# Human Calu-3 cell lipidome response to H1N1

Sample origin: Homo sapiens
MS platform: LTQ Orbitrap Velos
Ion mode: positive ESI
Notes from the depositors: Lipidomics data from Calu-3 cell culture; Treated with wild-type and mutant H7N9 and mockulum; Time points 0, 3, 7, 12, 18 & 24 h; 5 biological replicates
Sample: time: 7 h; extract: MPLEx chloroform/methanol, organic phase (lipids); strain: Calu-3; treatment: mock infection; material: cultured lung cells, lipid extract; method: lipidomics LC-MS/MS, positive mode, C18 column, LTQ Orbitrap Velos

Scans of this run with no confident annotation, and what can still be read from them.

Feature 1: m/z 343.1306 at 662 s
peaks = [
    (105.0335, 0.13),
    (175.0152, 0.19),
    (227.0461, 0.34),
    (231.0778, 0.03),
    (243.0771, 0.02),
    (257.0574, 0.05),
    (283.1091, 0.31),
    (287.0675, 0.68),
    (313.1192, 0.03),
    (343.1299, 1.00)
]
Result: Mass differences fit C4H8 to 287.0675, C2H4O2 to 283.1091. Tentative formulas, best first: C16H24O6P+, score 0.52; C21H20NaO3+, score 0.11. Top candidate: [M+H]+ of C16H23O6P. If C16H24O6P+: fragment formulas: 313.1192 C15H22O5P+, 287.0675 C12H16O6P+, 283.1091 C14H20O4P+, 257.0574 C11H14O5P+, 227.0461 C10H12O4P+, 175.0152 C6H8O4P+, 105.0335 C7H5O+. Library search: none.

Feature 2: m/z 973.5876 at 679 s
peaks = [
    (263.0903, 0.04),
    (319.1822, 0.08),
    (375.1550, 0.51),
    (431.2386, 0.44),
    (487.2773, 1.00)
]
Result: Ion formula probably C58H87O8P2+. This scan alone may not settle the call. (p = 0.82).
Assigned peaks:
- 431.2386 C32H31O+
Chance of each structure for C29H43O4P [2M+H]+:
- CC(C)(C)c1cc2c(c(C(C)(C)C)c1)OP(=O)(O)Oc1c(cc(C(C)(C)C)cc1C(C)(C)C)C2: 0.30
- none of these: 0.70

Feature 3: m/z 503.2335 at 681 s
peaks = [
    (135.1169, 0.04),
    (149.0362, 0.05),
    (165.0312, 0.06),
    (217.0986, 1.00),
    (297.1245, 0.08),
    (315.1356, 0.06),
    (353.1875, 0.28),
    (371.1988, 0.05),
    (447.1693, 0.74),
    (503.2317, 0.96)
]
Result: Mass differences fit C4H8 to 447.1693. Tentative formulas, best first: C24H41O7P2+, score 0.55. Top candidate: [M+H]+ of C24H40O7P2. If C24H41O7P2+: main product ions: 447.1693 C20H33O7P2+, 353.1875 C19H30O4P+, 297.1245 C15H22O4P+, 217.0986 C10H18O3P+, 165.0312 C5H10O4P+, 149.0362 C5H10O3P+, 135.1169 C10H15+. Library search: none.

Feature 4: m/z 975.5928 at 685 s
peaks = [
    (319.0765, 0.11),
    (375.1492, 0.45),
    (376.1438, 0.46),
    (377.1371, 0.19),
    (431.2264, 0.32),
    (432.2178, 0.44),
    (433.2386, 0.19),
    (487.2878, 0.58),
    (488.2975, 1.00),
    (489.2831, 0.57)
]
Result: Ion formula probably C58H87O8P2+. The selected precursor is its M+2 isotope peak. (p = 0.70)

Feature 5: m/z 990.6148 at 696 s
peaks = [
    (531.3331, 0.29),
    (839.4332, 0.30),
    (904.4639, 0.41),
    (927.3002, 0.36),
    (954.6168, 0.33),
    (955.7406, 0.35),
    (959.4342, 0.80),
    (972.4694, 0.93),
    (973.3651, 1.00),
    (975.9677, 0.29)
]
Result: Ion formula probably C58H90NO8P2+. This ion alone may not settle the call. Much of the strong signal is not assigned to this ion.

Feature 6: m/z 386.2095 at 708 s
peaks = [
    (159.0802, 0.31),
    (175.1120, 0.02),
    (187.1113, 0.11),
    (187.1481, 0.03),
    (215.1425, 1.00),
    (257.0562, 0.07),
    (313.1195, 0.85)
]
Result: Tentative formulas, best first: C19H33NO5P+, score 0.69. Top candidate: [M+H]+ of C19H32NO5P. If C19H33NO5P+: fragments: 313.1195 C15H22O5P+, 215.1425 C15H19O+, 187.1113 C13H15O+, 159.0802 C11H11O+. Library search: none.

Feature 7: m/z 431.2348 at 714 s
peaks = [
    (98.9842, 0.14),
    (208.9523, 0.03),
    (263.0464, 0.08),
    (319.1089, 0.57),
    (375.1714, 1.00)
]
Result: Mass differences fit C4H8 to 375.1714. Tentative formulas, best first: C25H36O4P+, score 0.39. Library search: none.

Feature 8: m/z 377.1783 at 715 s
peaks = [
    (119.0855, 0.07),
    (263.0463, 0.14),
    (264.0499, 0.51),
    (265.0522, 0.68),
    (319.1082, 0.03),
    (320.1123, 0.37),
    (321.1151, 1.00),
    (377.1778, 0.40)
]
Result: Mass differences fit C4H8 to 321.1151. Small ions: 119.0855 C9H11+. Formula: undetermined. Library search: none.

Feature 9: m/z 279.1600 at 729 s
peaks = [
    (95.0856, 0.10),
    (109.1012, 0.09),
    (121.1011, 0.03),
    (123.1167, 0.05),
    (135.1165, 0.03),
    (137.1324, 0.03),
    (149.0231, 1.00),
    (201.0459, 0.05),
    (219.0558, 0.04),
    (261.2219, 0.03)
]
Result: Ion C16H23O4+, likely [M+H]+ of C16H22O4; structure open. (p = 0.95).
Assigned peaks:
- 149.0231 C8H5O3+
- 123.1167 C9H15+
- 109.1012 C8H13+
- 95.0856 C7H11+
Chance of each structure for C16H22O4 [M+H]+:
- Dibutyl phthalate, CCCCOC(=O)c1ccccc1C(=O)OCCCC: 0.20
- Diisobutyl phthalate, CC(C)COC(=O)c1ccccc1C(=O)OCC(C)C: 0.11
- MEHP, CCCCC(CC)COC(=O)c1ccccc1C(=O)O: 0.06
- Octyl hydrogen phthalate, CCCCCCCCOC(=O)c1ccccc1C(=O)O: 0.04
- none of these: 0.59

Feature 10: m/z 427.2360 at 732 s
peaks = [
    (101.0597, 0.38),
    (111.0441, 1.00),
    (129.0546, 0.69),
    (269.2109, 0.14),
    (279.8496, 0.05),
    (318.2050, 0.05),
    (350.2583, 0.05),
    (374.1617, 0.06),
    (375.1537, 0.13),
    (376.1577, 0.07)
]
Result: Small ions: 129.0546 C6H9O3+, 111.0441 C6H7O2+, 101.0597 C5H9O2+. Formula: undetermined. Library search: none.

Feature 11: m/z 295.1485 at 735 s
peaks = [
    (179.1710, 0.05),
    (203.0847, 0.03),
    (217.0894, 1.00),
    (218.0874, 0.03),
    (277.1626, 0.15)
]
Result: Ion formula probably C23H19+. This scan alone may not settle the call. Much of the strong signal is not assigned to this ion.

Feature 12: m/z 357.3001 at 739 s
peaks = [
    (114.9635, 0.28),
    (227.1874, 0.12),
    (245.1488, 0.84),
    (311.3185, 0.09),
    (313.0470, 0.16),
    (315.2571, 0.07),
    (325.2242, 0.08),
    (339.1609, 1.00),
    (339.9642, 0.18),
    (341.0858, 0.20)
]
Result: Ion formula probably C21H41O4+. Much of the strong signal is not assigned to this ion.

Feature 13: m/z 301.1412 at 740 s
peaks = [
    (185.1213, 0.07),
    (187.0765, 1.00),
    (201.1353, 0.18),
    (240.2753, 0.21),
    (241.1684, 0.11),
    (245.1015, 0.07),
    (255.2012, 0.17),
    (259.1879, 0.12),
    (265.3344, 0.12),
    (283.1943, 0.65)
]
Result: Composition C16H22NaO4+; not identified further. This scan alone may not settle the call.

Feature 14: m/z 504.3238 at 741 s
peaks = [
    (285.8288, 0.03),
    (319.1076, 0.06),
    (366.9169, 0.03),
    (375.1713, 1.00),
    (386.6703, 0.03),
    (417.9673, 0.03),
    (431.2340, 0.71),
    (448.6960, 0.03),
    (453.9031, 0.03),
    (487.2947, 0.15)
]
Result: [M+NH4]+ of C29H43O4P; best candidate, uncertain: CC(C)(C)c1cc2c(c(C(C)(C)C)c1)OP(=O)(O)Oc1c(cc(C(C)(C)C)cc1C(C)(C)C)C2. This scan alone may not settle the call. (p = 0.57).
Assigned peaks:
- 431.2340 C25H36O4P+ loss of C4H11N
- 375.1713 C21H28O4P+
Chance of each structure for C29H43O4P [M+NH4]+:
- CC(C)(C)c1cc2c(c(C(C)(C)C)c1)OP(=O)(O)Oc1c(cc(C(C)(C)C)cc1C(C)(C)C)C2: 0.57
- none of these: 0.43

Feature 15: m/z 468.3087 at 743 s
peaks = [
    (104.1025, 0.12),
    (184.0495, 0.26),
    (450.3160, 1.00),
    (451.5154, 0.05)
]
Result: Ion formula probably C22H47NO7P+. This scan alone may not settle the call. Much of the strong signal is not assigned to this ion.
